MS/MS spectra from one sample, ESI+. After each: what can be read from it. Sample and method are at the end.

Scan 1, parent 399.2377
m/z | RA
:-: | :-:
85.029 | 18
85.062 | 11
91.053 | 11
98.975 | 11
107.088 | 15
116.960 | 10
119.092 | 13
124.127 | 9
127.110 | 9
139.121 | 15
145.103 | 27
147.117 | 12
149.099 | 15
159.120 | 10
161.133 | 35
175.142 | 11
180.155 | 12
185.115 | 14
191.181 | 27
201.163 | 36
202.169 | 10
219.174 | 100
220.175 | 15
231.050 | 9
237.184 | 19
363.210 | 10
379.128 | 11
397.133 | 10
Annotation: C21H35O7+; most likely C21H34O7 as [M+H]+. No structure assigned. Retention 2.5 min.
Peaks: 237.184 C15H25O2+ loss of C6H10O5; 231.050 C9H11O7+ loss of C12H24; 219.174 C15H23O+ loss of C6H12O6; 201.163 C15H21+ loss of C6H14O7; 161.133 C12H17+; 147.117 C11H15+; 91.053 C7H7+; 85.029 C4H5O2+

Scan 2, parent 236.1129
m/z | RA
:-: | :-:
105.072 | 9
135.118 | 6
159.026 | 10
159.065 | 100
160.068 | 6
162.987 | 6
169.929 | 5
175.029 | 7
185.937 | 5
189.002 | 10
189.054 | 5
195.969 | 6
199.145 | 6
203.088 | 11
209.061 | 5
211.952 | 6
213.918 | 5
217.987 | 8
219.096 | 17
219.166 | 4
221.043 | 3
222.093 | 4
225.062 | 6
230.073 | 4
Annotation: Likely triacetin, CC(=O)OCC(COC(C)=O)OC(C)=O (C9H14O6, [M+NH4]+). A better scan would help confirm this. Retention 2.5 min.
Peaks: 159.065 C7H11O4+ loss of C2H7NO2
Possible structures for C9H14O6 [M+NH4]+ (probability): triacetin, CC(=O)OCC(COC(C)=O)OC(C)=O, p=84%; none of these, p=16%

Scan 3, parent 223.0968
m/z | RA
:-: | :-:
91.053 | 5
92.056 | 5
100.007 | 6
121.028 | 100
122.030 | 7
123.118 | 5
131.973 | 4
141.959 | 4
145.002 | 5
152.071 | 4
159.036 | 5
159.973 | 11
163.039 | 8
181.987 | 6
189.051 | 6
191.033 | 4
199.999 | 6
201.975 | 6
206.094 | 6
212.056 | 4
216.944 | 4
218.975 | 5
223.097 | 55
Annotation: C12H15O4+; most likely C12H14O4 as [M+H]+. No structure assigned. Retention 2.5 min.
Peaks: 223.097 precursor; 163.039 C9H7O3+ loss of C3H8O; 123.118 C9H15+ loss of C3O4; 121.028 C7H5O2+ loss of C5H10O2; 91.053 C7H7+ loss of C5H8O4

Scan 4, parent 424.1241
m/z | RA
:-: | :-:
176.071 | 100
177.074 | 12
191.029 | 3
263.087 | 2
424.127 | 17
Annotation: C19H22NO10+; most likely C19H21NO10 as [M+H]+. No structure assigned. Retention 2.4 min.
Peaks: 424.127 precursor; 176.071 C10H10NO2+
Possible structures for C19H21NO10 [M+H]+ (probability): Cn1c(=O)cc(OC2OC(COC(=O)CC(=O)O)C(O)C(O)C2O)c2ccccc21 (in silico), p=14%; none of these, p=86%

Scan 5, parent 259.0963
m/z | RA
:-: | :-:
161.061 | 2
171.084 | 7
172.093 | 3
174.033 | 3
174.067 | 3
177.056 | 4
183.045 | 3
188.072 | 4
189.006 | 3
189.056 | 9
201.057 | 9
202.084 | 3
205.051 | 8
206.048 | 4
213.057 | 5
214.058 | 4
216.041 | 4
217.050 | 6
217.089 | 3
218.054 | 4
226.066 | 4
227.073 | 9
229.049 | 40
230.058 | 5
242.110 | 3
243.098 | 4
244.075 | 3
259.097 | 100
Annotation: [M+H]+ of C15H14O4; a weak lead is Xanthoxyletin, COc1c2c(cc3oc(=O)ccc13)OC(C)(C)C=C2 or something close to it. A better scan would help confirm this. Retention 2.5 min.
Peaks: 259.097 precursor; 229.049 C13H9O4+ loss of C2H6; 217.050 C12H9O4+ loss of C3H6; 205.051 C11H9O4+ loss of C4H6; 183.045 C12H7O2+ loss of C3H8O2; 177.056 C10H9O3+ loss of C5H6O; 161.061 C10H9O2+ loss of C5H6O2
Possible structures for C15H14O4 [M+H]+ (probability): Xanthoxyletin, COc1c2c(cc3oc(=O)ccc13)OC(C)(C)C=C2, p=23%; Alloxanthoxyletin, COc1cc2oc(=O)ccc2c2c1C=CC(C)(C)O2, p=11%; 5-Methoxyseselin, COc1cc2c(c3oc(=O)ccc13)C=CC(C)(C)O2, p=7%; Luvangetin, COc1c2c(cc3ccc(=O)oc13)C=CC(C)(C)O2, p=3%; none of these, p=56%

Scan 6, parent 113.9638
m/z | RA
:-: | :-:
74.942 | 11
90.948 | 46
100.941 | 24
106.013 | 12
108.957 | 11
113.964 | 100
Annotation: Reads as inorganic or metal-containing ion. A better scan would help confirm this. Retention 2.4 min.

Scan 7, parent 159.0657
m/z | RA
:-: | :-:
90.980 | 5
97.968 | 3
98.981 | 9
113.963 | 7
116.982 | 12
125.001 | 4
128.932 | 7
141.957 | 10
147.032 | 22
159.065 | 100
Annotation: Ion formula probably C7H11O4+. A better scan would help confirm this. Retention 2.5 min.

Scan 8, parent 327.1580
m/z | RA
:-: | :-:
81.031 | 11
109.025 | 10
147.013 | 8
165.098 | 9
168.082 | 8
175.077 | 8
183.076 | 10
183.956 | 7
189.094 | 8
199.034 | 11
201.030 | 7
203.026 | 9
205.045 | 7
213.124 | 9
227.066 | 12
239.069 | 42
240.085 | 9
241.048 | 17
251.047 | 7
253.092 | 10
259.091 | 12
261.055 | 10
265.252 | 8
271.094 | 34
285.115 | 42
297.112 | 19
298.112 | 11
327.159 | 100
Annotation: Ion formula probably C20H23O4+. Retention 2.4 min.

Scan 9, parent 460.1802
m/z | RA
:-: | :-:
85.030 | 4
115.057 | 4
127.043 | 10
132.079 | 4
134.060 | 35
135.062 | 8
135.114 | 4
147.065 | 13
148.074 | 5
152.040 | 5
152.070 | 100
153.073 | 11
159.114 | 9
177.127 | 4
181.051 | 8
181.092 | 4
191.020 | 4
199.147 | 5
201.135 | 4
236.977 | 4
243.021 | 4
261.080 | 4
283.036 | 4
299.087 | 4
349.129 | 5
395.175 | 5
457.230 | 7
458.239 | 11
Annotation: C20H30NO11+; most likely C20H29NO11 as [M+H]+. No structure assigned. Retention 2.3 min.
Peaks: 349.129 C18H21O7+ loss of C2H9NO4; 199.147 C15H19+; 181.051 C9H9O4+; 177.127 C12H17O+; 152.070 C8H10NO2+; 147.065 C6H11O4+; 134.060 C8H8NO+

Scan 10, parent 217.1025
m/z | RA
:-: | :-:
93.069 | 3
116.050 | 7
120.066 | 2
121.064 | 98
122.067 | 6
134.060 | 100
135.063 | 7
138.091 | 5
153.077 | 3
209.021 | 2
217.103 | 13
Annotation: Formula candidates: C9H17N2O2S+, score 0.10. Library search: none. Retention 2.5 min.

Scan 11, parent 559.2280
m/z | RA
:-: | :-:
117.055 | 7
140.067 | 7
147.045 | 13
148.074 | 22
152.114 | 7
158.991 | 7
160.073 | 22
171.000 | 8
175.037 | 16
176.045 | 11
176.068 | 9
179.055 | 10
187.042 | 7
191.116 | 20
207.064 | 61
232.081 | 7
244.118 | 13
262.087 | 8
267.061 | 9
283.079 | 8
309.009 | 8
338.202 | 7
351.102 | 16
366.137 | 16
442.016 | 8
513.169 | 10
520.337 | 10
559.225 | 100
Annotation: C28H35N2O10+; most likely C28H34N2O10 as [M+H]+. No structure assigned. A better scan would help confirm this. Retention 2.4 min.
Peaks: 559.225 precursor; 366.137 C14H24NO10+ loss of C14H11N; 351.102 C12H19N2O10+; 267.061 C11H11N2O6+; 262.087 C17H12NO2+; 244.118 C11H18NO5+; 232.081 C9H14NO6+; 207.064 C11H11O4+; 191.116 C11H15N2O+; 179.055 C6H11O6+; 148.074 C9H10NO+; 117.055 C5H9O3+
Possible structures for C28H34N2O10 [M+H]+ (probability): CNCCc1c[nH]c2ccc(OC3OC(COC(=O)C=Cc4cc(OC)c(O)c(OC)c4)C(O)C(O)C3O)cc12 (in silico), p=12%; none of these, p=88%

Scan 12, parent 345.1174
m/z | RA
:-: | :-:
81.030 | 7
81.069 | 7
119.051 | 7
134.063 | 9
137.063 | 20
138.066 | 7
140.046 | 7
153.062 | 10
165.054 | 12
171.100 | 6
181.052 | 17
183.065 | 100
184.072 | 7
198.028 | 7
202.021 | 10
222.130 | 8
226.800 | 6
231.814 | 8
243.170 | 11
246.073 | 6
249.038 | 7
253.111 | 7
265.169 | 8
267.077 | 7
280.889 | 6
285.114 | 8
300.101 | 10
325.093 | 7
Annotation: C15H21O9+; most likely C15H20O9 as [M+H]+. No structure assigned. Retention 2.3 min.
Peaks: 249.038 C12H9O6+ loss of C3H12O3; 183.065 C9H11O4+ loss of C6H10O5; 171.100 C9H15O3+ loss of C6H6O6; 165.054 C9H9O3+ loss of C6H12O6; 81.069 C6H9+

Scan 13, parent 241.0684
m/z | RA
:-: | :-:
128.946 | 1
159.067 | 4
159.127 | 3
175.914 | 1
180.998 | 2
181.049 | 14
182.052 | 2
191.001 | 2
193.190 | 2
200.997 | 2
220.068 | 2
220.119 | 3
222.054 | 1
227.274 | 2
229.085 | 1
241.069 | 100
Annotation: [M+Na]+ of C9H14O6; a weak lead is triacetin, CC(=O)OCC(COC(C)=O)OC(C)=O or something close to it. Retention 2.5 min.

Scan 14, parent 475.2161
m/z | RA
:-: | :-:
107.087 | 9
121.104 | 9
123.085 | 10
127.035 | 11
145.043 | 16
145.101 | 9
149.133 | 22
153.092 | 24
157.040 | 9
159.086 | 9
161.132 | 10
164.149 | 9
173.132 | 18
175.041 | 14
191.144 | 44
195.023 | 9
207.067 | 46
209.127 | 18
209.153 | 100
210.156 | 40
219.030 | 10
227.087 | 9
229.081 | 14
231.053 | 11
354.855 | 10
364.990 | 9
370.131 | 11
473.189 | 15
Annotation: Ion formula probably C22H35O11+. A better scan would help confirm this. Retention 2.5 min.
Peaks: 219.030 C11H7O5+; 209.153 C13H21O2+; 207.067 C11H11O4+; 191.144 C13H19O+; 173.132 C13H17+; 161.132 C12H17+; 153.092 C9H13O2+; 149.133 C11H17+; 145.101 C11H13+

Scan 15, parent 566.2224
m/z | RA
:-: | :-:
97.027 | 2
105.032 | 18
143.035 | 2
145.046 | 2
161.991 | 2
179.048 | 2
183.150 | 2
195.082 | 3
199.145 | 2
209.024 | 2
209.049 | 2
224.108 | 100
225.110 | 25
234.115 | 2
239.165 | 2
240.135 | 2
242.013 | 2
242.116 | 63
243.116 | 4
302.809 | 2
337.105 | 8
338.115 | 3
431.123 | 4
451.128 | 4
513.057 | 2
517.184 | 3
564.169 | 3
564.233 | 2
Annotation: C27H36NO12+; most likely C27H35NO12 as [M+H]+. No structure assigned. Retention 2.4 min.
Peaks: 242.116 C15H16NO2+; 224.108 C15H14NO+; 105.032 C7H5O+

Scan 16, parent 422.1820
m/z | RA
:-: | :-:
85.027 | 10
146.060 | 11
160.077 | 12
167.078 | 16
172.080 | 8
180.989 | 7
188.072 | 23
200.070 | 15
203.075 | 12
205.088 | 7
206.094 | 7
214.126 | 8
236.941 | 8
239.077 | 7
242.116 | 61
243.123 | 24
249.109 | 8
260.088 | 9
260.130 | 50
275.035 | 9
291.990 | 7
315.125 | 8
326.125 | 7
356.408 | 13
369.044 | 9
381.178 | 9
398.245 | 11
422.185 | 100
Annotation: C21H28NO8+; most likely C21H27NO8 as [M+H]+. No structure assigned. Likely class: Quinolines and derivatives. A better scan would help confirm this. Retention 2.5 min.
Peaks: 422.185 precursor; 326.125 C15H20NO7+ loss of C6H8O; 315.125 C18H19O5+ loss of C3H9NO3; 260.130 C15H18NO3+ loss of C6H10O5; 243.123 C12H19O5+ loss of C9H9NO3; 242.116 C15H16NO2+ loss of C6H12O6; 239.077 C8H15O8+ loss of C13H13N; 206.094 C15H12N+; 200.070 C12H10NO2+; 188.072 C11H10NO2+; 146.060 C9H8NO+

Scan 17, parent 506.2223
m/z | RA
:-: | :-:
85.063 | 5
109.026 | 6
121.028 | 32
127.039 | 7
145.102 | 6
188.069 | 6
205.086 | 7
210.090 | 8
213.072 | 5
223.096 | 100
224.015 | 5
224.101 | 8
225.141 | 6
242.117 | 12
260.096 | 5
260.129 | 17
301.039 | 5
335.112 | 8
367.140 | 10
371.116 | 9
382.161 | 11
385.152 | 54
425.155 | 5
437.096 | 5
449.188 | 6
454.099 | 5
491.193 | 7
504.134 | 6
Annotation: Ion formula probably C22H36NO12+. Retention 2.5 min.
Peaks: 371.116 C13H23O12+ loss of C9H13N; 301.039 C8H13O12+; 260.129 C15H18NO3+; 260.096 C7H18NO9+; 242.117 C15H16NO2+; 223.096 C12H15O4+; 210.090 C14H12NO+; 205.086 C12H13O3+; 188.069 C11H10NO2+; 145.102 C11H13+; 127.039 C6H7O3+; 121.028 C7H5O2+

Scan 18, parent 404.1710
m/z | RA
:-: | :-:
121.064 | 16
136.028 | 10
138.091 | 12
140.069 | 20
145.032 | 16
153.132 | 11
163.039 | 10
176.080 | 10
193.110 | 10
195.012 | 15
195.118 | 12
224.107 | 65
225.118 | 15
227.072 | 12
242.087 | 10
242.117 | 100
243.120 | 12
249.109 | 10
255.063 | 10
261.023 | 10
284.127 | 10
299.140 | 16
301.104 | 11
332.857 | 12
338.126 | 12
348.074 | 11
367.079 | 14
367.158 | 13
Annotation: Ion formula probably C21H26NO7+. Retention 2.4 min.
Peaks: 284.127 C17H18NO3+ loss of C4H8O4; 255.063 C15H11O4+ loss of C6H15NO3; 242.117 C15H16NO2+ loss of C6H10O5; 227.072 C14H11O3+ loss of C7H15NO4; 224.107 C15H14NO+ loss of C6H12O6; 195.118 C15H15+; 163.039 C9H7O3+; 138.091 C8H12NO+; 121.064 C8H9O+

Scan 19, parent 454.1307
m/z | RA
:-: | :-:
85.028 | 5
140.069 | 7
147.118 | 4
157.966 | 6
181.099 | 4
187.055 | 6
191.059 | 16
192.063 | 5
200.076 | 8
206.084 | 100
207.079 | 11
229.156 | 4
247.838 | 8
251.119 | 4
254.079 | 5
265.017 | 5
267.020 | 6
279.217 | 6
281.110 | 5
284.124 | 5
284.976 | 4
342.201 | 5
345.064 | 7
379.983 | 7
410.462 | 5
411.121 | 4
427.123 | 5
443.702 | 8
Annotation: Ion formula probably C20H24NO11+. A better scan would help confirm this. Much of the strong signal is not assigned to this ion. Retention 2.3 min.

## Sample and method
Species: Citrus sinensis
Acquired on: maXis 4G
Study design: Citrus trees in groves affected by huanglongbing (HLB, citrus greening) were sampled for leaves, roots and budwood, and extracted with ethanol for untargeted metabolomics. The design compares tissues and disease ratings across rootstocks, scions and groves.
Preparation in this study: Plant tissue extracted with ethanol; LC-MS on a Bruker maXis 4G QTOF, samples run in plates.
Genotype: rootstock: Swingle
Material: Roots
Hlb disease rating: 3
Strain: Hamlin
Health: Sick
Data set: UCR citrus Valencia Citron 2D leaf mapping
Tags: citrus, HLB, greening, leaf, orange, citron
